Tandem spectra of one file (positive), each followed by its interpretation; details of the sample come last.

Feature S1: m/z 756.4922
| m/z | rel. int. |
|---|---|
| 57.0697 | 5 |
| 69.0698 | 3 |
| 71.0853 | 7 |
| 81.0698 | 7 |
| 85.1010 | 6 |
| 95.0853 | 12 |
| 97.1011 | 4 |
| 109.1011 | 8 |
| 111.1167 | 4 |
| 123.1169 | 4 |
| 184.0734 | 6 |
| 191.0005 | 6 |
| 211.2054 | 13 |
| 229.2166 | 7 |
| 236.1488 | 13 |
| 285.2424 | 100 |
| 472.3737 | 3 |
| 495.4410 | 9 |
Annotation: Likely the lipid SQDG 28:0 (C37H70O12S, [M+NH4]+). Estimated probability 0.87. RT 1324 s.
Peak formulas, by exact mass: m/z 495.4410 C31H59O4+ | m/z 285.2424 C17H33O3+ | m/z 236.1488 C10H22NO5+ | m/z 229.2166 C14H29O2+ | m/z 211.2054 C14H27O+ | m/z 191.0005 C6H7O5S+ | m/z 123.1169 C9H15+ | m/z 111.1167 C8H15+ | m/z 109.1011 C8H13+ | m/z 97.1011 C7H13+ | m/z 95.0853 C7H11+ | m/z 85.1010 C6H13+ | m/z 81.0698 C6H9+ | m/z 71.0853 C5H11+ | m/z 57.0697 C4H9+

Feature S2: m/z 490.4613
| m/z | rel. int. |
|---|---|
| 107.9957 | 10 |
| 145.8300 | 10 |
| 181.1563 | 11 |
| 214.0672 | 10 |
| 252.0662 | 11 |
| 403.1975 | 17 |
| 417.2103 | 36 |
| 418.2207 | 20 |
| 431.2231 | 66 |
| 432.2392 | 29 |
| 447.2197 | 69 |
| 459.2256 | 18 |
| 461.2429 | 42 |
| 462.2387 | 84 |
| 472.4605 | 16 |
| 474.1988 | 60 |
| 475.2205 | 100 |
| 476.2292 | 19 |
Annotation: The ion is C32H60NO2+. This scan alone may not settle the call. RT 1291 s.

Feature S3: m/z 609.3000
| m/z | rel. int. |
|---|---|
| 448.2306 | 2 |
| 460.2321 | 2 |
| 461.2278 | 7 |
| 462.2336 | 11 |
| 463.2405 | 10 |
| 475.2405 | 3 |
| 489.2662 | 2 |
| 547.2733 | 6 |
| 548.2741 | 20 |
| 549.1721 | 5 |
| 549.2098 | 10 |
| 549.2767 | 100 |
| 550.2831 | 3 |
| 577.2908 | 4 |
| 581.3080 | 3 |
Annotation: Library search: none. No formula scored well. RT 1312 s.

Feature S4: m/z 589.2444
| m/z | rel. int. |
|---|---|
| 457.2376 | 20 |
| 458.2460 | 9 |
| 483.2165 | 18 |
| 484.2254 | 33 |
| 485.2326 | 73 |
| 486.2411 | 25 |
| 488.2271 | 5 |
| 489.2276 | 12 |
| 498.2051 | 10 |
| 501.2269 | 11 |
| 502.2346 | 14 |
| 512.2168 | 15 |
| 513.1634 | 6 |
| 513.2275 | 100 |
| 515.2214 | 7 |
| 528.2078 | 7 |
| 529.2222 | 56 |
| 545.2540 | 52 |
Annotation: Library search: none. Ranked ion formulas (unconfirmed): C35H33N4O5+ 0.10. Precursor loses CO2 to 545.2540, C2H4O2 to 529.2222. RT 1279 s.

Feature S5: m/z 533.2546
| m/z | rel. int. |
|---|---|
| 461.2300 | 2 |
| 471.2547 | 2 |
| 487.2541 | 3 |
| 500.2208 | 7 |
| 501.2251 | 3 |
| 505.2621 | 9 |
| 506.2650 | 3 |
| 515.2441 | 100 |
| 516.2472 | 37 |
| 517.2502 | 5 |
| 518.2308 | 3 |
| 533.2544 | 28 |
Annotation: Ion formula probably C33H33N4O3+. Estimated probability 0.60. RT 1276 s.
Peak formulas, by exact mass: m/z 533.2544 C33H33N4O3+ precursor | m/z 515.2441 C33H31N4O2+ (loss of H2O)

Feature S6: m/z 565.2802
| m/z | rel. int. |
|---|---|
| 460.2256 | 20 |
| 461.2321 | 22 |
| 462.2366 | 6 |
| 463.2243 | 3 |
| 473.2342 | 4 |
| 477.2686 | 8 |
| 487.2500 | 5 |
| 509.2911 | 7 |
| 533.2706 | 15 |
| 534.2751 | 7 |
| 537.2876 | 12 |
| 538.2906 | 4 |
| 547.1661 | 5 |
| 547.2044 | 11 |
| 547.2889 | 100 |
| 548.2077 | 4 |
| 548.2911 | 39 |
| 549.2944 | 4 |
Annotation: Ion formula probably C34H37N4O4+. Some main peaks are unassigned, so the spectrum may be mixed. RT 1287 s.

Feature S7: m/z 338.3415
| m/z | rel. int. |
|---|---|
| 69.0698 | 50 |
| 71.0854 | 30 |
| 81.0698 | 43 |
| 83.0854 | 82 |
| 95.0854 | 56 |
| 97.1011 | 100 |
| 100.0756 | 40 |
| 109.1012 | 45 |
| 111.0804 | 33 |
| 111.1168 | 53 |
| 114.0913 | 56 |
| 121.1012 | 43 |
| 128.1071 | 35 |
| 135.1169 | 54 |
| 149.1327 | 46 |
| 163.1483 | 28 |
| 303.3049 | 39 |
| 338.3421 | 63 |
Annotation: Likely formula C22H43NO ([M+H]+, ion C22H44NO+). Class: Fatty Acyls. Estimated probability 0.96. RT 1328 s.
Peak formulas, by exact mass: m/z 338.3421 C22H44NO+ precursor | m/z 303.3049 C22H39+ (loss of H2O + NH3) | m/z 163.1483 C12H19+ | m/z 149.1327 C11H17+ | m/z 135.1169 C10H15+ | m/z 128.1071 C7H14NO+ | m/z 121.1012 C9H13+ | m/z 114.0913 C6H12NO+ | m/z 111.1168 C8H15+ | m/z 111.0804 C7H11O+ | m/z 109.1012 C8H13+ | m/z 100.0756 C5H10NO+ | m/z 97.1011 C7H13+ | m/z 95.0854 C7H11+ | m/z 83.0854 C6H11+ | m/z 81.0698 C6H9+ | m/z 71.0854 C5H11+ | m/z 69.0698 C5H9+

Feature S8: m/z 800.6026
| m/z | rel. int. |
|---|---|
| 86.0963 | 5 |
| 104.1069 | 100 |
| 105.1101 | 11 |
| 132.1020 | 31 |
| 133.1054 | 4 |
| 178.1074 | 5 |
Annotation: Ion formula probably C48H82NO8+. RT 1259 s.
Peak formulas, by exact mass: m/z 178.1074 C7H16NO4+ | m/z 132.1020 C6H14NO2+ | m/z 104.1069 C5H14NO+ | m/z 86.0963 C5H12N+

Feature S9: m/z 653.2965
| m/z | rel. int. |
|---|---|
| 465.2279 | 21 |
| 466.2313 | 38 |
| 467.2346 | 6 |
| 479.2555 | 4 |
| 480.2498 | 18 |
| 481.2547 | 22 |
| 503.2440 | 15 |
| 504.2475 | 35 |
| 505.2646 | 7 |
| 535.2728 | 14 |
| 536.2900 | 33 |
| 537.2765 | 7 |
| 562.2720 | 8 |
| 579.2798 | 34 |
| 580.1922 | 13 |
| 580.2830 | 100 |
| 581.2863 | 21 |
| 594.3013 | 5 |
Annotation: Ion formula probably C37H41N4O7+. This scan alone may not settle the call. RT 1325 s.

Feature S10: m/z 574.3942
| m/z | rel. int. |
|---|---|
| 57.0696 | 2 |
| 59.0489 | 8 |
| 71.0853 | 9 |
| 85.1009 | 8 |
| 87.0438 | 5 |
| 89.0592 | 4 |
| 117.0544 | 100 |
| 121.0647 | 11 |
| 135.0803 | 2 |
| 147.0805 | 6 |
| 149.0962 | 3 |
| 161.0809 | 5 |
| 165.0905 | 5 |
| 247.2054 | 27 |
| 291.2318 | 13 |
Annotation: [M+NH4]+ of C30H52O9; a weak lead is CCCCCCCCCc1ccc(OCCOCCOCCOCCOCCOCCOCC(=O)OC)cc1 or something close to it. Class: Phenol ethers. Estimated probability 0.53. RT 1214 s.
Ranked candidates for C30H52O9 [M+NH4]+: 0.41 CCCCCCCCCc1ccc(OCCOCCOCCOCCOCCOCCOCC(=O)OC)cc1 | 0.19 CCCCCCCCCc1ccc(OCCOCCOCCOCCOCCOCCOCCC(=O)O)cc1 | 0.40 other
Peak formulas, by exact mass: m/z 291.2318 C19H31O2+ | m/z 247.2054 C17H27O+ | m/z 165.0905 C10H13O2+ | m/z 161.0809 C7H13O4+ | m/z 147.0805 C10H11O+ | m/z 121.0647 C8H9O+ | m/z 117.0544 C5H9O3+ | m/z 87.0438 C4H7O2+ | m/z 85.1009 C6H13+ | m/z 71.0853 C5H11+ | m/z 59.0489 C3H7O+

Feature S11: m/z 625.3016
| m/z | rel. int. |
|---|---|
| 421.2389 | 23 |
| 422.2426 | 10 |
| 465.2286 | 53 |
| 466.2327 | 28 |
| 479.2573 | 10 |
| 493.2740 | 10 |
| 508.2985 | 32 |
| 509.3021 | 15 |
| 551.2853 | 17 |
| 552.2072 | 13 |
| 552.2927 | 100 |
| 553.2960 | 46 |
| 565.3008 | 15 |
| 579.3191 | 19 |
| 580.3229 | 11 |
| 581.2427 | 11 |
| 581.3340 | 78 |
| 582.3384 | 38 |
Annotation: The ion is C36H41N4O6+. This scan alone may not settle the call. RT 1209 s.

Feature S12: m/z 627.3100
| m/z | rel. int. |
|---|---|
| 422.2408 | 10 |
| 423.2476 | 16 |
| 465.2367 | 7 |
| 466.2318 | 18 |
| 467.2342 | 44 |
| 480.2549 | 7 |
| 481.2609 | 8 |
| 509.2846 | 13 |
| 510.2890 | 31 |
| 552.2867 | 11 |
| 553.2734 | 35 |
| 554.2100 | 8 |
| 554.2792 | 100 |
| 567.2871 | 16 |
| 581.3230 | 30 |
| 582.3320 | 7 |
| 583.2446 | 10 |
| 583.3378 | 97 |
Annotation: Ion formula probably C36H41N4O6+. The selected precursor is its M+2 isotope peak. RT 1209 s.

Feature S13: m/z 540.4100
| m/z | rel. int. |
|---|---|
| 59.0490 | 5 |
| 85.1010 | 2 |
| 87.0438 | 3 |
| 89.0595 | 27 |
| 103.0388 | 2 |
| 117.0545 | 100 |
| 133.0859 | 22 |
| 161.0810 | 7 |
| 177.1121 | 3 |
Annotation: [M+NH4]+ of C27H54O9; probably CCCCCCCCCCCCOCCOCCOCCOCCOCCOCCOCC(=O)OC or a near isomer. Class: Carboxylic acids and derivatives. Estimated probability 0.76. RT 1204 s.
Ranked candidates for C27H54O9 [M+NH4]+: 0.76 CCCCCCCCCCCCOCCOCCOCCOCCOCCOCCOCC(=O)OC | 0.24 other
Peak formulas, by exact mass: m/z 161.0810 C7H13O4+ | m/z 133.0859 C6H13O3+ | m/z 117.0545 C5H9O3+ | m/z 89.0595 C4H9O2+ | m/z 59.0490 C3H7O+

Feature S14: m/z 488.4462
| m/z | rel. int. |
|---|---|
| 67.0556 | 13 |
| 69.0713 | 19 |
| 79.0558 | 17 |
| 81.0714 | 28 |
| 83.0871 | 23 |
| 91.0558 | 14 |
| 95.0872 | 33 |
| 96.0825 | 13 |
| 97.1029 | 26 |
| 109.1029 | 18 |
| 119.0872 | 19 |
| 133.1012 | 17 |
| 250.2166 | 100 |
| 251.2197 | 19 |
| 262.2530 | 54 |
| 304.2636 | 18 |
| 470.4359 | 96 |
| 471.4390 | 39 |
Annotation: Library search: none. Ranked ion formulas (unconfirmed): C32H58NO2+ 0.85. If right, neutral C32H57NO2, [M+H]+. If C32H58NO2+: fragment formulas: 470.4359 C32H56NO+, 304.2636 C20H34NO+, 262.2530 C18H32N+, 250.2166 C16H28NO+, 133.1012 C10H13+. Precursor loses H2O to 470.4359. RT 1276 s.

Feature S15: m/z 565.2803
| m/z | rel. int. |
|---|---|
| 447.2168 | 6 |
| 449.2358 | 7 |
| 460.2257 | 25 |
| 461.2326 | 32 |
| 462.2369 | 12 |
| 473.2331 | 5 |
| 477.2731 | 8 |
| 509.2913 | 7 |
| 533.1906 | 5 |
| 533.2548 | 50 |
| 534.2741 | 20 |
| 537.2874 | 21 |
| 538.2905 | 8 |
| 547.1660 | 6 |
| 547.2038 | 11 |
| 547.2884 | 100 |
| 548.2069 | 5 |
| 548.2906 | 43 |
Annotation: Ion formula probably C34H37N4O4+. RT 1286 s.

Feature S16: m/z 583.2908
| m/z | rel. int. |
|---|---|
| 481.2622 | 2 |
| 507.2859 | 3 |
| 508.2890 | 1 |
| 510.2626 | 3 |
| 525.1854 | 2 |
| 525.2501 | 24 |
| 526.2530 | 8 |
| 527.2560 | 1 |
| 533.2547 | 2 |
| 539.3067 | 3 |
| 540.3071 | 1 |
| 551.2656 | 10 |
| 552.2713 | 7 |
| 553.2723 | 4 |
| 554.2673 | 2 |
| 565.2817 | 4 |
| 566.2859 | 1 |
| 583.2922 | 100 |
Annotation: Ion formula probably C34H39N4O5+. Estimated probability 0.51. RT 1274 s.
Peak formulas, by exact mass: m/z 583.2922 C34H39N4O5+ precursor | m/z 565.2817 C34H37N4O4+ (loss of H2O) | m/z 552.2713 C33H36N4O4+• | m/z 551.2656 C33H35N4O4+ (loss of CH4O) | m/z 533.2547 C33H33N4O3+ (loss of CH6O2) | m/z 525.2501 C31H33N4O4+ (loss of C3H6O)

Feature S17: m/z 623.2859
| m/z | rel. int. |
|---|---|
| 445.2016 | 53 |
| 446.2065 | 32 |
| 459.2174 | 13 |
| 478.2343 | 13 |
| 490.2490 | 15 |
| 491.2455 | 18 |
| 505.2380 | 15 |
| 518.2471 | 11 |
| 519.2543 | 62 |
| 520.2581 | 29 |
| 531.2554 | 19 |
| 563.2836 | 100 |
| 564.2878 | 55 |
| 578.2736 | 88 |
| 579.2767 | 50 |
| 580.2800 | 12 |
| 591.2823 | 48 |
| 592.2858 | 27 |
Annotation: Ion formula probably C36H39N4O6+. This scan alone may not settle the call. RT 1230 s.

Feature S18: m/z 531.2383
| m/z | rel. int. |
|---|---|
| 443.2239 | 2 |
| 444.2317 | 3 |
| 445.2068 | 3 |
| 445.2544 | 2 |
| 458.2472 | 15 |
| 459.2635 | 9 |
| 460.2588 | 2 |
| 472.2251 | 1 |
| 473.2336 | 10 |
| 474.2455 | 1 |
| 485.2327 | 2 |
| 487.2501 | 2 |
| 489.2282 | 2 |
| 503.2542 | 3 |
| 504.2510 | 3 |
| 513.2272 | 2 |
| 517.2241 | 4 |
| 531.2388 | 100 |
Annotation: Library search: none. No formula scored well. Precursor loses H2O to 513.2272, C2H2O to 489.2282, CH2O2 to 485.2327. RT 1311 s.

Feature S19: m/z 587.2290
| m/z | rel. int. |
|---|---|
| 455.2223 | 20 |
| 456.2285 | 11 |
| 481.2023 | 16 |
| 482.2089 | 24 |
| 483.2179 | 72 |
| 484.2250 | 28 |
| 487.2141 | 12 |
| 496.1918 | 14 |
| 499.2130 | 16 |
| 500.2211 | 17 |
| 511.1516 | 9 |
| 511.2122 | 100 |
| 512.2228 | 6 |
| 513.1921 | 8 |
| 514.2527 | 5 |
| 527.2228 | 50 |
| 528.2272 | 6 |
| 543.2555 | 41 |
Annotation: Ion formula probably C35H31N4O5+. Estimated probability 0.51. RT 1280 s.
Ranked candidates for C35H30N4O5 [M+H]+: 0.30 C=CC1=C(C)c2cc3[nH]c(cc4nc(c5c6[nH]c(cc1n2)c(C)c6C(O)=C5C(=O)OC)C(C=CC(=O)O)=C4C)c(C)c3C=C | 0.10 C=CC1=C(C)c2cc3[nH]c(c(C=CC4OO4)c3C)c3c4nc(cc5[nH]c(cc1n2)c(C)c5C=C)C(C)=C4C(=O)C3C(=O)OC | 0.60 other
Peak formulas, by exact mass: m/z 513.1921 C32H25N4O3+ (loss of C3H6O2) | m/z 511.2122 C33H27N4O2+ (loss of C2H4O3) | m/z 500.2211 C34H30NO3+ (loss of CHN3O2) | m/z 499.2130 C32H27N4O2+ (loss of C3H4O3) | m/z 496.1918 C34H26NO3+ (loss of CH5N3O2) | m/z 484.2250 C32H28N4O+• | m/z 481.2023 C32H25N4O+

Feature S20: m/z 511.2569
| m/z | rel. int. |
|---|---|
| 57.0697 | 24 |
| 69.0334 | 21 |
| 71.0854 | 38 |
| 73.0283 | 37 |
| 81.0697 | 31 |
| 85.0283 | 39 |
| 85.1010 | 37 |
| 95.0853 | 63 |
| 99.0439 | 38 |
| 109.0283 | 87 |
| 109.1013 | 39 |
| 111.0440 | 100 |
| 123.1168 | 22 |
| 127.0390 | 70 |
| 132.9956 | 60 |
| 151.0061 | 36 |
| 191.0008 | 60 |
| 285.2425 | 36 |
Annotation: A weak lead: SQMG 14:0, C23H44O11S, [M+H-H2O]+. Estimated probability 0.51. RT 1256 s.
Peak formulas, by exact mass: m/z 285.2425 C17H33O3+ | m/z 191.0008 C6H7O5S+ | m/z 151.0061 C4H7O4S+ | m/z 132.9956 C4H5O3S+ | m/z 127.0390 C6H7O3+ | m/z 123.1168 C9H15+ | m/z 111.0440 C6H7O2+ | m/z 109.1013 C8H13+ | m/z 109.0283 C6H5O2+ | m/z 99.0439 C5H7O2+ | m/z 95.0853 C7H11+ | m/z 85.1010 C6H13+ | m/z 85.0283 C4H5O2+ | m/z 81.0697 C6H9+ | m/z 73.0283 C3H5O2+ | m/z 71.0854 C5H11+ | m/z 69.0334 C4H5O+ | m/z 57.0697 C4H9+

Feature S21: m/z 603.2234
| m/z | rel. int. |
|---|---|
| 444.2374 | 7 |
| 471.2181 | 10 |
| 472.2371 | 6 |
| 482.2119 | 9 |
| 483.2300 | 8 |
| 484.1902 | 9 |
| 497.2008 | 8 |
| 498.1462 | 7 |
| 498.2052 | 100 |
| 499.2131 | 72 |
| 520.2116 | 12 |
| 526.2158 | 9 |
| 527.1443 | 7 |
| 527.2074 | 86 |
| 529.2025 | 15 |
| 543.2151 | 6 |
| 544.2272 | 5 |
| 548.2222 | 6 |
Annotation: Ion formula probably C35H31N4O6+. Estimated probability 0.56. RT 1255 s.
Ranked candidates for C35H30N4O6 [M+H]+: 0.42 C=CC1=C(C)c2cc3[nH]c(cc4nc(c5c6[nH]c(cc1n2)c(C)c6C(=O)C5(O)C(=O)OC)C(C=CC(=O)O)=C4C)c(C)c3C=C | 0.04 C=CC1=C(C)C2=NC1=CC1=C(C)C3=C(O)C(C(=O)OC)C(=C4N=C(C=c5[nH]c(c(C=C)c5C)=C2)C(C)=C4C=CC2(O)OO2)C3=N1 | 0.54 other
Peak formulas, by exact mass: m/z 527.2074 C33H27N4O3+ (loss of C2H4O3) | m/z 520.2116 C33H30NO5+ (loss of C2HN3O) | m/z 499.2131 C32H27N4O2+ | m/z 484.1902 C33H26NO3+ | m/z 482.2119 C34H28NO2+ | m/z 472.2371 C32H30N3O+ | m/z 471.2181 C31H27N4O+

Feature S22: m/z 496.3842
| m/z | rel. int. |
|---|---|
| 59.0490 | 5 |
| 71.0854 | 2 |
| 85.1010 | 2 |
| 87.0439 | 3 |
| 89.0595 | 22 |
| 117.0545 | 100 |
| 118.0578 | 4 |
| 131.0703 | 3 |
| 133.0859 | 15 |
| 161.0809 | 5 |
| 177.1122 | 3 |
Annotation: [M+NH4]+ of C25H50O8; probably CCCCCCCCCCCCOCCOCCOCCOCCOCCOCC(=O)OC or a near isomer. Class: Carboxylic acids and derivatives. Estimated probability 0.72. RT 1209 s.
Ranked candidates for C25H50O8 [M+NH4]+: 0.72 CCCCCCCCCCCCOCCOCCOCCOCCOCCOCC(=O)OC | 0.28 other
Peak formulas, by exact mass: m/z 161.0809 C7H13O4+ | m/z 133.0859 C6H13O3+ | m/z 117.0545 C5H9O3+ | m/z 89.0595 C4H9O2+ | m/z 59.0490 C3H7O+

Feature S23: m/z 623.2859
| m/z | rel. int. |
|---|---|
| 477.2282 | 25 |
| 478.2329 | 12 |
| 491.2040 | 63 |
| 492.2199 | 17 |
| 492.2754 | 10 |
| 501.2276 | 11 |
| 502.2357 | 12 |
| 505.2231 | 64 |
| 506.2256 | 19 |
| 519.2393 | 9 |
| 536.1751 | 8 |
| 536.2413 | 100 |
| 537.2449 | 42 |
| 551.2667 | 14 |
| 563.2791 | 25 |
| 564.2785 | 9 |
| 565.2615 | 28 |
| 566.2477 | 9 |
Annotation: Ion formula probably C36H39N4O6+. This scan alone may not settle the call. Estimated probability 0.79. RT 1241 s.
Ranked candidates for C36H38N4O6 [M+H]+: 0.10 C=Cc1c2[nH]c(c1C)C=C1NC(=C3c4[nH]c(c(C)c4C(=O)C3C(=O)OC)C=c3[nH]c(c(C=O)c3CC)=C2)C(CCC(=O)OC)C1C | 0.04 CC1=C(CCC(=O)O)c2cc3nc(cc4[nH]c(cc5[nH]c(cc1n2)c(C)c5C(C)C=O)c(C)c4C(C)C=O)C(C)=C3CCC(=O)O | 0.86 other
Peak formulas, by exact mass: m/z 563.2791 C35H37N3O4+• | m/z 536.2413 C32H32N4O4+• | m/z 519.2393 C32H31N4O3+ | m/z 505.2231 C31H29N4O3+ | m/z 492.2199 C35H28N2O+• | m/z 491.2040 C27H29N3O6+• | m/z 477.2282 C30H29N4O2+

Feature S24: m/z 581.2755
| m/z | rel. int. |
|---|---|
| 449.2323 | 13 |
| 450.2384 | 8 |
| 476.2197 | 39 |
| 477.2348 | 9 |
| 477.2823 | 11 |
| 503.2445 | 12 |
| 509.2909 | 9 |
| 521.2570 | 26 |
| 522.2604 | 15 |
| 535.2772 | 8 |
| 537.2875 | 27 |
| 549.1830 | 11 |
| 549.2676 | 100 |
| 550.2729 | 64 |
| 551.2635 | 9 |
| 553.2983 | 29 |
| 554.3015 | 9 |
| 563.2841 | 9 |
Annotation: Ion formula probably C34H37N4O5+. This scan alone may not settle the call. RT 1284 s.

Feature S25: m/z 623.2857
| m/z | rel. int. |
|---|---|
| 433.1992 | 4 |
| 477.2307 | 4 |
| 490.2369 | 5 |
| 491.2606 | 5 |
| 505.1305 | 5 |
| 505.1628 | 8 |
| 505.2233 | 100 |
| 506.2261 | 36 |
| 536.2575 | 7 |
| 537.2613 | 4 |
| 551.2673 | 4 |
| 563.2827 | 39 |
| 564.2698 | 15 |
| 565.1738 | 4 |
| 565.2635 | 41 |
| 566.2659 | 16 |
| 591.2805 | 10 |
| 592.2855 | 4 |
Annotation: Ion formula probably C36H39N4O6+. This scan alone may not settle the call. RT 1240 s.

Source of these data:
Source given for the study: environmental samples
Mass spectrometer: Q Exactive
Preparation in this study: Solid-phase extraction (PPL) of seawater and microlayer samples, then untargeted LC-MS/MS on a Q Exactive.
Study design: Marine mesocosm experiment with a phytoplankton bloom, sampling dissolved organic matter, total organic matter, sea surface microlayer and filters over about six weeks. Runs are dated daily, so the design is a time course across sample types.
Run details: setting: seaspray mesocosm; material: total organic matter; extract: solid-phase extraction (PPL)
Project: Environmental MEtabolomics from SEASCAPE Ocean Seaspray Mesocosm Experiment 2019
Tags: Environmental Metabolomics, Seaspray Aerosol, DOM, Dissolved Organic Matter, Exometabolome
